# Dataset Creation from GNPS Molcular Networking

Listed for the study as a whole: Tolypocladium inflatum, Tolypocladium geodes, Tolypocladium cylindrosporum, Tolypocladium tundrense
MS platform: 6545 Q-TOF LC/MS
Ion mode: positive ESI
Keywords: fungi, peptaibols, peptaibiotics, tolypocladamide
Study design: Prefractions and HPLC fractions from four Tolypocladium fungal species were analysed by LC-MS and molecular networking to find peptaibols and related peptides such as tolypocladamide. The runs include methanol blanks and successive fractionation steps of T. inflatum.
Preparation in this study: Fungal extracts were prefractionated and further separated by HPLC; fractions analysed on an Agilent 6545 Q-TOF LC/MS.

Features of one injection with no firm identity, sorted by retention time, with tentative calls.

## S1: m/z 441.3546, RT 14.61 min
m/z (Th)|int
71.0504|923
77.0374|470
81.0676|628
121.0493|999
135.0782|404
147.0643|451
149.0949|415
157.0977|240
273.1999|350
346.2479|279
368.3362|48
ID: Ion formula probably C24H50NaO5+. Another ion of the same compound would help confirm this.
Assigned peaks: 121.0493 C4H9O4+; 147.0643 C6H11O4+; 149.0949 C10H13O+

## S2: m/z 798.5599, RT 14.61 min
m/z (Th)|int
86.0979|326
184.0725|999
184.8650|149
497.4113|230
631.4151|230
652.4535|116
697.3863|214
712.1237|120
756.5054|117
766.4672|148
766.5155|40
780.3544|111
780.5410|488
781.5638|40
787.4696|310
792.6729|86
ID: Composition C44H81NO9P+; not identified further. A better scan would help confirm this.

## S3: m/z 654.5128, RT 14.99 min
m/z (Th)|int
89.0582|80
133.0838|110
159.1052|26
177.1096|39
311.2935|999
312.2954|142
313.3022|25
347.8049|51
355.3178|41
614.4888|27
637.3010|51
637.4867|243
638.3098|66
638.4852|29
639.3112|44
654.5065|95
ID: Ion C34H72NO10+, likely [M+NH4]+ of C34H68O10; structure open. A better scan would help confirm this.
Possible structures for C34H68O10 [M+NH4]+ (probability): CCCCCCCCCCCCCCCCCC(=O)OCCOCCOCCOCCOCCOCCOCCOCCO: 36%; something else: 64%
Assigned peaks: 311.2935 C20H39O2+; 637.4867 C34H69O10+ (NH3 lost); 654.5065 C34H72NO10+ (precursor)

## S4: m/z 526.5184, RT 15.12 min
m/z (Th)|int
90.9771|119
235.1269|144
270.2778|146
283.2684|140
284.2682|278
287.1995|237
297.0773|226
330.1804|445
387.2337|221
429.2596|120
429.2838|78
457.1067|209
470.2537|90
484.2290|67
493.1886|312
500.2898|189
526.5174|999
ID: Ion formula probably C33H68NO3+. A better scan would help confirm this. Some main peaks are unassigned, so the spectrum may be mixed.

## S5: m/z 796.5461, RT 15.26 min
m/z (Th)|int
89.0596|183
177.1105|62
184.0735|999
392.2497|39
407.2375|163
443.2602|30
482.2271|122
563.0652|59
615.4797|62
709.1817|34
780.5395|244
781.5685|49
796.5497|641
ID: Ion C44H79NO9P+, likely [M+H]+ of C44H78NO9P; structure open.
Assigned peaks: 184.0735 C5H15NO4P+; 407.2375 C30H31O+; 482.2271 C24H37NO7P+; 796.5497 C44H79NO9P+ (precursor)

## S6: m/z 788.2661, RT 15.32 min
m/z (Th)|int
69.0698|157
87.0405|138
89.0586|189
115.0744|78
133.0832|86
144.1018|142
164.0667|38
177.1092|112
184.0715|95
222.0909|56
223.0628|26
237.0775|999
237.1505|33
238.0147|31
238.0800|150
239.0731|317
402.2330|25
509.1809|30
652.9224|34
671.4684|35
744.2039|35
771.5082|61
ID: Fragments with one fitting formula: 89.0586 C4H9O2+, 69.0698 C5H9+. Possible markers: 89.0586 (polyethylene glycol unit).

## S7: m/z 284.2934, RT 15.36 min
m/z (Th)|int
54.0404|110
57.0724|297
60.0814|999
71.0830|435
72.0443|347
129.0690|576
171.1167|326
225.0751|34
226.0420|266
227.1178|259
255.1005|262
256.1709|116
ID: Ion C18H38NO+, likely [M+H]+ of C18H37NO; structure open.

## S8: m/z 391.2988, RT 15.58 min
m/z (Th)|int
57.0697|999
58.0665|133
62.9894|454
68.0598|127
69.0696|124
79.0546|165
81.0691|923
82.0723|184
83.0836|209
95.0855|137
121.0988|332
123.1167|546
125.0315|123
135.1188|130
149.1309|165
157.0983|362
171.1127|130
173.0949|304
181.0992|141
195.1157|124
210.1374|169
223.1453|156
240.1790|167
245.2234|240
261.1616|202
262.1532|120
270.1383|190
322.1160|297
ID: Fragments with one fitting formula: 123.1167 C9H15+, 95.0855 C7H11+, 81.0691 C6H9+, 79.0546 C6H7+, 69.0696 C5H9+, 57.0697 C4H9+.
